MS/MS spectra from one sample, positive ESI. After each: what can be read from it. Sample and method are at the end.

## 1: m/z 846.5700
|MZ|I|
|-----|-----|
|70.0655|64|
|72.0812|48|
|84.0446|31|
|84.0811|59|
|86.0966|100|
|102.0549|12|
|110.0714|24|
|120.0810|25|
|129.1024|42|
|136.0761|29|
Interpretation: Small ions: 136.0761 C8H10NO+, 120.0810 C8H10N+, 110.0714 C5H8N3+, 102.0549 C4H8NO2+, 86.0966 C5H12N+, 84.0811 C5H10N+, 84.0446 C4H6NO+, 72.0812 C4H10N+, 70.0655 C4H8N+. Possible markers: 136.0761 (tyrosine immonium), 120.0810 (phenylalanine immonium), 110.0714 (histidine immonium). Eluted at 276 s.

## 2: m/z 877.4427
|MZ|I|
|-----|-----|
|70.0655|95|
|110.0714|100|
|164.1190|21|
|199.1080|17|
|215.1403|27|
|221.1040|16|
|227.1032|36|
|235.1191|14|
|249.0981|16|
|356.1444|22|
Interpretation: Small ions: 110.0714 C5H8N3+, 70.0655 C4H8N+. Possible markers: 110.0714 (histidine immonium), 70.0655 (proline immonium). Eluted at 115 s.

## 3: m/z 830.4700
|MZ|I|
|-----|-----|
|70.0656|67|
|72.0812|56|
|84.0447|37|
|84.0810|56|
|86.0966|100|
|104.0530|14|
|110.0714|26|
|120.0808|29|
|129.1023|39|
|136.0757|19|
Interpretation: Small ions: 120.0808 C8H10N+, 110.0714 C5H8N3+, 86.0966 C5H12N+, 84.0810 C5H10N+, 84.0447 C4H6NO+, 72.0812 C4H10N+, 70.0656 C4H8N+. Possible markers: 120.0808 (phenylalanine immonium), 110.0714 (histidine immonium), 86.0966 (leucine or isoleucine immonium). Eluted at 302 s.

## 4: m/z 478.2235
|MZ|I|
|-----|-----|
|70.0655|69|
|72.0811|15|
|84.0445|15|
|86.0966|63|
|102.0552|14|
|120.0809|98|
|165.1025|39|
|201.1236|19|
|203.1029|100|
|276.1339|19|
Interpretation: Small ions: 165.1025 C9H13N2O+, 120.0809 C8H10N+, 102.0552 C4H8NO2+, 86.0966 C5H12N+, 84.0445 C4H6NO+, 72.0811 C4H10N+, 70.0655 C4H8N+. Possible markers: 120.0809 (phenylalanine immonium), 86.0966 (leucine or isoleucine immonium), 84.0445 (glutamate or glutamine fragment). Eluted at 48 s.

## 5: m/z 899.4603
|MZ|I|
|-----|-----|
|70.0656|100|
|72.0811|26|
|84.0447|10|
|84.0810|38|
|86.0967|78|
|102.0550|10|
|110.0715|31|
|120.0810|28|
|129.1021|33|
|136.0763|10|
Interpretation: Small ions: 136.0763 C8H10NO+, 120.0810 C8H10N+, 110.0715 C5H8N3+, 102.0550 C4H8NO2+, 86.0967 C5H12N+, 84.0810 C5H10N+, 84.0447 C4H6NO+, 72.0811 C4H10N+, 70.0656 C4H8N+. Possible markers: 120.0810 (phenylalanine immonium), 110.0715 (histidine immonium), 86.0967 (leucine or isoleucine immonium). Eluted at 231 s.

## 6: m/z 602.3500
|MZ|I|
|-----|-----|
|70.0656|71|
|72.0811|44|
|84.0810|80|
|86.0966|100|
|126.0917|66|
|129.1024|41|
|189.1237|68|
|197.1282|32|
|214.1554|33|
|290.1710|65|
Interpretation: Small ions: 126.0917 C7H12NO+, 86.0966 C5H12N+, 84.0810 C5H10N+, 72.0811 C4H10N+, 70.0656 C4H8N+. Possible markers: 86.0966 (leucine or isoleucine immonium), 84.0810 (lysine or pipecolate immonium), 70.0656 (proline immonium). Eluted at 115 s.

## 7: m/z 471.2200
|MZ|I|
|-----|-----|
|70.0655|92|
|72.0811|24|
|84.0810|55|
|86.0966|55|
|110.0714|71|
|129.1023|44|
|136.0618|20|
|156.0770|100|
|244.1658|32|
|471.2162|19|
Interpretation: Ion C19H31N6O8+, likely [M+H]+ of C19H30N6O8; structure open. Eluted at 49 s.
Candidates for C19H30N6O8 [M+H]+, with the chance of each: CC(C)CC(NC(=O)C(CC(=O)O)NC(=O)C(N)CO)C(=O)NC(Cc1cnc[nH]1)C(=O)O (in silico) 0.05; CCC(C)C(NC(=O)C(CC(=O)O)NC(=O)C(N)CO)C(=O)NC(Cc1cnc[nH]1)C(=O)O (in silico) 0.05; other 0.90
Fragment ions: m/z 70.0655 C4H8N+; m/z 72.0811 C4H10N+; m/z 84.0810 C5H10N+; m/z 86.0966 C5H12N+; m/z 110.0714 C5H8N3+; m/z 136.0618 C5H6N5+; m/z 156.0770 C6H10N3O2+; m/z 244.1658 C11H22N3O3+; m/z 471.2162 C19H31N6O8+ (precursor)

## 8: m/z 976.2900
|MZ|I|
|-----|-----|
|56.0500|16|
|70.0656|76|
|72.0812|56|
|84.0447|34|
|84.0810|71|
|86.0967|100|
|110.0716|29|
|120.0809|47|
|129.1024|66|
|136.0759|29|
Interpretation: Small ions: 136.0759 C8H10NO+, 120.0809 C8H10N+, 86.0967 C5H12N+, 84.0810 C5H10N+, 84.0447 C4H6NO+, 72.0812 C4H10N+, 70.0656 C4H8N+, 56.0500 C3H6N+. Possible markers: 136.0759 (tyrosine immonium), 120.0809 (phenylalanine immonium), 86.0967 (leucine or isoleucine immonium). Eluted at 299 s.

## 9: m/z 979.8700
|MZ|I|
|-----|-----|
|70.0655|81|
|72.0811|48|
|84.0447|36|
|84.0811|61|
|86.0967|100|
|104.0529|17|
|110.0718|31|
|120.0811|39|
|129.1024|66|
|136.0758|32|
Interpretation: Small ions: 136.0758 C8H10NO+, 120.0811 C8H10N+, 86.0967 C5H12N+, 84.0811 C5H10N+, 84.0447 C4H6NO+, 72.0811 C4H10N+, 70.0655 C4H8N+. Possible markers: 136.0758 (tyrosine immonium), 120.0811 (phenylalanine immonium), 86.0967 (leucine or isoleucine immonium). Eluted at 267 s.

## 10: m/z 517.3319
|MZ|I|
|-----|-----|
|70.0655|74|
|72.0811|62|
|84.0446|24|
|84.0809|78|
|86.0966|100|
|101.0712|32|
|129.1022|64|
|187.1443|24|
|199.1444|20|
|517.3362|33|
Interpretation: Ion formula probably C23H45N6O7+. Eluted at 51 s.
Fragment ions: m/z 70.0655 C4H8N+; m/z 72.0811 C4H10N+; m/z 84.0446 C4H6NO+; m/z 84.0809 C5H10N+; m/z 86.0966 C5H12N+; m/z 101.0712 C4H9N2O+; m/z 187.1443 C9H19N2O2+; m/z 199.1444 C10H19N2O2+; m/z 517.3362 C23H45N6O7+ (precursor)

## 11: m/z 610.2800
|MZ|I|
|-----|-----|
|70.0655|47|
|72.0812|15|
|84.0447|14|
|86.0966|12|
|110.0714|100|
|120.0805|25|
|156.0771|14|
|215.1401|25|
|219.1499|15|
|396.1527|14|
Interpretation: Small ions: 156.0771 C6H10N3O2+, 120.0805 C8H10N+, 110.0714 C5H8N3+, 86.0966 C5H12N+, 84.0447 C4H6NO+, 72.0812 C4H10N+, 70.0655 C4H8N+. Possible markers: 120.0805 (phenylalanine immonium), 110.0714 (histidine immonium), 70.0655 (proline immonium). Eluted at 115 s.

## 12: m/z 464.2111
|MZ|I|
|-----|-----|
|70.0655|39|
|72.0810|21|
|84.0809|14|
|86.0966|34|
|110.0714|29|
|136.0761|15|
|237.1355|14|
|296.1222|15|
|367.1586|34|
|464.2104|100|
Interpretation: Small ions: 136.0761 C8H10NO+, 110.0714 C5H8N3+, 86.0966 C5H12N+, 84.0809 C5H10N+, 72.0810 C4H10N+, 70.0655 C4H8N+. Possible markers: 136.0761 (tyrosine immonium), 110.0714 (histidine immonium), 86.0966 (leucine or isoleucine immonium). Eluted at 63 s.

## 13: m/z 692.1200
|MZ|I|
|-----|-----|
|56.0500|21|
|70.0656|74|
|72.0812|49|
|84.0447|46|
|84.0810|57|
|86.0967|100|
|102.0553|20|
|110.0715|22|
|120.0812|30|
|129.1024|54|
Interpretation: Small ions: 120.0812 C8H10N+, 110.0715 C5H8N3+, 102.0553 C4H8NO2+, 86.0967 C5H12N+, 84.0810 C5H10N+, 84.0447 C4H6NO+, 72.0812 C4H10N+, 70.0656 C4H8N+, 56.0500 C3H6N+. Possible markers: 120.0812 (phenylalanine immonium), 110.0715 (histidine immonium), 86.0967 (leucine or isoleucine immonium). Eluted at 275 s.

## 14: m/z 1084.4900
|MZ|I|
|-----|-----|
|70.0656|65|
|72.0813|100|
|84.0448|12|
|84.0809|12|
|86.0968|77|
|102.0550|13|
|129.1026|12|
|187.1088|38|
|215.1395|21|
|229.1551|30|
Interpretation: Small ions: 102.0550 C4H8NO2+, 86.0968 C5H12N+, 84.0809 C5H10N+, 84.0448 C4H6NO+, 72.0813 C4H10N+, 70.0656 C4H8N+. Possible markers: 86.0968 (leucine or isoleucine immonium), 70.0656 (proline immonium). Eluted at 224 s.

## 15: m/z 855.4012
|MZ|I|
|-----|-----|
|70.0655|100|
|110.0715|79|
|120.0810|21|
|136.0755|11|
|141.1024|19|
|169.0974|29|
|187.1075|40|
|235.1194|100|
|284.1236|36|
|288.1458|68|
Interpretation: Small ions: 169.0974 C8H13N2O2+, 141.1024 C7H13N2O+, 120.0810 C8H10N+, 110.0715 C5H8N3+, 70.0655 C4H8N+. Possible markers: 120.0810 (phenylalanine immonium), 110.0715 (histidine immonium), 70.0655 (proline immonium). Eluted at 138 s.

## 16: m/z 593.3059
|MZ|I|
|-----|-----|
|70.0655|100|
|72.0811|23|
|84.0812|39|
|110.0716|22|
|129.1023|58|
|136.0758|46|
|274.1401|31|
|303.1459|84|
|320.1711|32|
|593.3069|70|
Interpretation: Small ions: 136.0758 C8H10NO+, 84.0812 C5H10N+, 72.0811 C4H10N+, 70.0655 C4H8N+. Possible markers: 136.0758 (tyrosine immonium), 84.0812 (lysine or pipecolate immonium), 70.0655 (proline immonium). Eluted at 31 s.

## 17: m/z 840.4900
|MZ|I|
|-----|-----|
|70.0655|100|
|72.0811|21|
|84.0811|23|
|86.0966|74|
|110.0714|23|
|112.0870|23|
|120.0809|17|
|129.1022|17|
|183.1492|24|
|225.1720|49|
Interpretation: Small ions: 120.0809 C8H10N+, 112.0870 C5H10N3+, 110.0714 C5H8N3+, 86.0966 C5H12N+, 84.0811 C5H10N+, 72.0811 C4H10N+, 70.0655 C4H8N+. Possible markers: 120.0809 (phenylalanine immonium), 110.0714 (histidine immonium), 86.0966 (leucine or isoleucine immonium). Eluted at 179 s.

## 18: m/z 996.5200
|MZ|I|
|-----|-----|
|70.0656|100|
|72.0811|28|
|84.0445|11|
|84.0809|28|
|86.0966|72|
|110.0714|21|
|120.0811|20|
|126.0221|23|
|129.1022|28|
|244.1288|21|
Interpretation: Small ions: 120.0811 C8H10N+, 110.0714 C5H8N3+, 86.0966 C5H12N+, 84.0809 C5H10N+, 84.0445 C4H6NO+, 72.0811 C4H10N+, 70.0656 C4H8N+. Possible markers: 120.0811 (phenylalanine immonium), 110.0714 (histidine immonium), 86.0966 (leucine or isoleucine immonium). Eluted at 228 s.

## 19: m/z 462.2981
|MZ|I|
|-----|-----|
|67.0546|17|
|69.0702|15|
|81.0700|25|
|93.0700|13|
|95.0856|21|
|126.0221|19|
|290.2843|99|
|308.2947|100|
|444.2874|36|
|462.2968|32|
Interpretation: Probably LPE O-18:3, C23H44NO6P, as [M+H]+. Eluted at 360 s.
Fragment ions: m/z 67.0546 C5H7+; m/z 69.0702 C5H9+; m/z 81.0700 C6H9+; m/z 93.0700 C7H9+; m/z 95.0856 C7H11+; m/z 290.2843 C20H36N+; m/z 308.2947 C20H38NO+; m/z 444.2874 C23H43NO5P+ loss of H2O; m/z 462.2968 C23H45NO6P+ (precursor)

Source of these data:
Sample origin: Mus musculus
Instrument: Q Exactive
Sample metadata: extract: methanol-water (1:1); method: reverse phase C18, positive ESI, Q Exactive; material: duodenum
Study: ABX 3D Mouse Plates 1-16
Accession: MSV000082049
